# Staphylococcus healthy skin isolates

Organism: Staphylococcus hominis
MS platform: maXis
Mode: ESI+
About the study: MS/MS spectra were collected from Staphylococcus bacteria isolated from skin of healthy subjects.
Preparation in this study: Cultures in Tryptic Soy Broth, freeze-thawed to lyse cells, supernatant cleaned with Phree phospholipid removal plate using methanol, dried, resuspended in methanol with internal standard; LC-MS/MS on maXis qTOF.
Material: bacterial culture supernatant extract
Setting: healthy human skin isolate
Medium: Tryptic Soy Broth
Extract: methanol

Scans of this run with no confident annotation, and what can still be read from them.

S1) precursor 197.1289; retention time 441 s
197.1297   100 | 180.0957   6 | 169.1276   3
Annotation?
Best ion formula, uncertain: C10H17N2O2+. A better scan would help confirm this.

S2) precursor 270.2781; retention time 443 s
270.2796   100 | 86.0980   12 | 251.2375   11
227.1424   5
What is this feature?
Best ion formula, uncertain: C17H36NO+.

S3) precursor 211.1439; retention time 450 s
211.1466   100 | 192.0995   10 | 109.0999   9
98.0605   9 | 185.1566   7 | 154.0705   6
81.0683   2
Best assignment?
Ranked ion formulas (unconfirmed): C11H19N2O2+ (48% of fragment height).

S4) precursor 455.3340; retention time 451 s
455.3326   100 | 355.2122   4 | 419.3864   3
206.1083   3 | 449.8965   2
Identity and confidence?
Best ion formula, uncertain: C24H48NaO6+. Another ion of the same compound would help confirm this.

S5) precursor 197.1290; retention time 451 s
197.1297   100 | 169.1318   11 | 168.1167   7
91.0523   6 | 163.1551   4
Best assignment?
Best ion formula, uncertain: C10H17N2O2+. A better scan would help confirm this.

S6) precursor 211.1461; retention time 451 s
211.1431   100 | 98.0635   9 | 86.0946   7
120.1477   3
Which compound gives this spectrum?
The ion is C11H19N2O2+. A better scan would help confirm this.

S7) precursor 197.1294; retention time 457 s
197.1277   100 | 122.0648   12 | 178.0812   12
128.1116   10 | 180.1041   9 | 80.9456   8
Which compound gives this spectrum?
Neutral losses: NH3 to 180.1041. Best ion formula, uncertain: C10H17N2O2+. A better scan would help confirm this.

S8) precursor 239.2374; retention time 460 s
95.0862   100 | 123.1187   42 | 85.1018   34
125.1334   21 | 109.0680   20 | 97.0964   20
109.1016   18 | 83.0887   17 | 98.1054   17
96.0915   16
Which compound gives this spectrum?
Best ion formula, uncertain: C16H31O+.
Candidates for C16H30O [M+H]+, with the chance of each: Hexadec-10-en-2-one, CCCCCC=CCCCCCCCC(C)=O 24%; Hexadec-8-en-2-one, CCCCCCCC=CCCCCCC(C)=O 14%; 14-Methylpentadec-10-en-2-one, CC(=O)CCCCCCCC=CCCC(C)C 5%; other 57%

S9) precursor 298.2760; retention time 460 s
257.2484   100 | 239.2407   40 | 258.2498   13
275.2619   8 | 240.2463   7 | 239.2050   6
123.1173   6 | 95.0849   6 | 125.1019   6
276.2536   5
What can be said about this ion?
Best ion formula, uncertain: C18H36NO2+. A better scan would help confirm this.

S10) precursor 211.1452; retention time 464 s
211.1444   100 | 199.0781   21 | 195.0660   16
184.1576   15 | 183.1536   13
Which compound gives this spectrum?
The ion is C11H19N2O2+. A better scan would help confirm this.

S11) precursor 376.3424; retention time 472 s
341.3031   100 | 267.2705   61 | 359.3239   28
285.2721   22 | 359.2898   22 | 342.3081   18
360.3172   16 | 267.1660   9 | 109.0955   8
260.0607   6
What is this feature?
Neutral losses: H2O + NH3 to 341.3031. Tentatively the lipid MG 18:0 (C21H42O4, [M+NH4]+). A better scan would help confirm this.

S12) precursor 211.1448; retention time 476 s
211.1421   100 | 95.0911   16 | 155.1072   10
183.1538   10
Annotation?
The ion is C11H19N2O2+. A better scan would help confirm this.

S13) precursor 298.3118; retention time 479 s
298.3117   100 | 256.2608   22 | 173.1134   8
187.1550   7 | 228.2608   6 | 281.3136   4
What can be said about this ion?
Best ion formula, uncertain: C19H40NO+.

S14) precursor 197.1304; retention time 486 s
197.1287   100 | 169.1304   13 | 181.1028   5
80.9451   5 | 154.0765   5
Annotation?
Best ion formula, uncertain: C10H17N2O2+. A better scan would help confirm this.

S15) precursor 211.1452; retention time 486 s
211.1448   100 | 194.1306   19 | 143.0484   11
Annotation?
Best ion formula, uncertain: C11H19N2O2+. A better scan would help confirm this.

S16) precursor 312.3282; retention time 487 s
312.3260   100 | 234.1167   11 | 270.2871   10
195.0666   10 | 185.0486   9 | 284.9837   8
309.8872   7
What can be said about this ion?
Best ion formula, uncertain: C20H42NO+. A better scan would help confirm this.

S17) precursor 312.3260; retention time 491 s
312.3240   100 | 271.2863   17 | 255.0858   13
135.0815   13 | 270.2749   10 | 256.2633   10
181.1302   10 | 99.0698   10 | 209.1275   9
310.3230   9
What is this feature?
Neutral losses: C4H8 to 256.2633. Best ion formula, uncertain: C20H42NO+.

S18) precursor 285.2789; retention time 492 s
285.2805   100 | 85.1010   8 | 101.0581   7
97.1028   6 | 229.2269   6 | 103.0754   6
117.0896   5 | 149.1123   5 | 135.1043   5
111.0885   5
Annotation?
Fragment formulas: 101.0581 C5H9O2+, 97.1028 C7H13+, 85.1010 C6H13+. Likely formula C18H36O2 ([M+H]+, ion C18H37O2+).

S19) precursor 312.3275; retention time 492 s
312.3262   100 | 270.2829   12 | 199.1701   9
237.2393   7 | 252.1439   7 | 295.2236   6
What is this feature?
Neutral losses: C3H6 to 270.2829. Best ion formula, uncertain: C20H42NO+. A better scan would help confirm this.

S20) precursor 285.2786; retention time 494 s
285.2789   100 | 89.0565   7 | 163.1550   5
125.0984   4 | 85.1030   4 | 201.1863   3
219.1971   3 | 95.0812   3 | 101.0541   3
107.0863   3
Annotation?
Peaks explained: 201.1863 C12H25O2+, 107.0863 C8H11+. Best ion formula, uncertain: C18H37O2+.

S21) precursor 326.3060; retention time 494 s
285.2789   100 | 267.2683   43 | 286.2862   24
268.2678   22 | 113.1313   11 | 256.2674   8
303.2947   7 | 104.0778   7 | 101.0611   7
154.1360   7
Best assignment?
Best ion formula, uncertain: C20H40NO2+.

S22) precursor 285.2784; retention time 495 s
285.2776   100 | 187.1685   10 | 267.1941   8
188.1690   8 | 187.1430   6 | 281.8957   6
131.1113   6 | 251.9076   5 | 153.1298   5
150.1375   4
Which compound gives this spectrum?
Best ion formula, uncertain: C18H37O2+.

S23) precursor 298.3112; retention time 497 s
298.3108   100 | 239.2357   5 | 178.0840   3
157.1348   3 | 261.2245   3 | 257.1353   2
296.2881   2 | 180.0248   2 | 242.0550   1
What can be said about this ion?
Best ion formula, uncertain: C19H40NO+. A better scan would help confirm this.

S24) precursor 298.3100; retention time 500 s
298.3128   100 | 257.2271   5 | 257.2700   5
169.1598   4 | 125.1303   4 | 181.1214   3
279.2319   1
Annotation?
Likely formula C19H39NO ([M+H]+, ion C19H40NO+).

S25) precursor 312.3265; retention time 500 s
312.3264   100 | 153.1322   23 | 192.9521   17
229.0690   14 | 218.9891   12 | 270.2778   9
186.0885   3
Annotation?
Neutral losses: C3H6 to 270.2778. Best ion formula, uncertain: C20H42NO+. A better scan would help confirm this.

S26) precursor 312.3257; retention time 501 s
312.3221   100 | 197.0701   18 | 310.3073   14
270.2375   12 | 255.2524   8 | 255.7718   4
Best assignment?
Best ion formula, uncertain: C20H42NO+. A better scan would help confirm this.

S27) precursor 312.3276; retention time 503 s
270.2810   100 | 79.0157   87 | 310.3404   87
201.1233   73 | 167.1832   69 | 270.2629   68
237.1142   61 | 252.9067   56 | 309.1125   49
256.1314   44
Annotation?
Neutral losses: C3H6 to 270.2810. Best ion formula, uncertain: C20H42NO+. A better scan would help confirm this.

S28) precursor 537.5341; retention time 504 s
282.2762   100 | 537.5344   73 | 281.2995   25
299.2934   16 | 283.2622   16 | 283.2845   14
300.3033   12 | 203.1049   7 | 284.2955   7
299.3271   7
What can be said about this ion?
[M+H]+ of C34H68N2O2; a weak lead is N-[2-(hexadecanoylamino)ethyl]hexadecanamide, CCCCCCCCCCCCCCCC(=O)NCCNC(=O)CCCCCCCCCCCCCCC or something close to it. Likely class: Fatty Acyls. A better scan would help confirm this.
Candidates for C34H68N2O2 [M+H]+, with the chance of each: N-[2-(hexadecanoylamino)ethyl]hexadecanamide, CCCCCCCCCCCCCCCC(=O)NCCNC(=O)CCCCCCCCCCCCCCC 53%; other 47%

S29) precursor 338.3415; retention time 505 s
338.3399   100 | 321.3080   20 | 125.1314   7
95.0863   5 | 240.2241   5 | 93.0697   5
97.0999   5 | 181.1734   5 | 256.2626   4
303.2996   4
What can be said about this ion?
Best ion formula, uncertain: C22H44NO+.

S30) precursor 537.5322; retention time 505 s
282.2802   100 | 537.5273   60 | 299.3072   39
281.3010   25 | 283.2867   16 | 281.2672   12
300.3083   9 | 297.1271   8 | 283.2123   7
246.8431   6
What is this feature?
Ranked ion formulas (unconfirmed): C34H69N2O2+ (46% of fragment height).

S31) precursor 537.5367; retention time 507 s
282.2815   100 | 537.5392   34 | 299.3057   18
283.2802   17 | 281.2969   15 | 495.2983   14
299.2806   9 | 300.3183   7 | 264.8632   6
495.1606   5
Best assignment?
[M+H]+ of C34H68N2O2; a weak lead is N-[2-(hexadecanoylamino)ethyl]hexadecanamide, CCCCCCCCCCCCCCCC(=O)NCCNC(=O)CCCCCCCCCCCCCCC or something close to it. Likely class: Fatty Acyls. A better scan would help confirm this.
Candidates for C34H68N2O2 [M+H]+, with the chance of each: N-[2-(hexadecanoylamino)ethyl]hexadecanamide, CCCCCCCCCCCCCCCC(=O)NCCNC(=O)CCCCCCCCCCCCCCC 63%; other 37%

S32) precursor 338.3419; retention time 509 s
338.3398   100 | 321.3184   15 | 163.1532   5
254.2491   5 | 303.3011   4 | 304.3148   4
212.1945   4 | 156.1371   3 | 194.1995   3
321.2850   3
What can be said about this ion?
Neutral losses: NH3 to 321.3184. Tentatively the lipid FA 22:1 amide (C22H43NO, [M+H]+).

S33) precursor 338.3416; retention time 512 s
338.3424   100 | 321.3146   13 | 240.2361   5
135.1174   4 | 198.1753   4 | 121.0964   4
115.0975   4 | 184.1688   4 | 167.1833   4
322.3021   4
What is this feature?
Neutral losses: NH3 to 321.3146. Main product ions: 321.3146 C22H41O+, 184.1688 C11H22NO+, 135.1174 C10H15+. Best ion formula, uncertain: C22H44NO+.

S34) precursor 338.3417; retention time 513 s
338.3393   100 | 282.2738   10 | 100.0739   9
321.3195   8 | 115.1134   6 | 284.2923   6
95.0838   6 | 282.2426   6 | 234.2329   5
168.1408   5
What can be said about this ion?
The ion is C22H44NO+. A better scan would help confirm this.
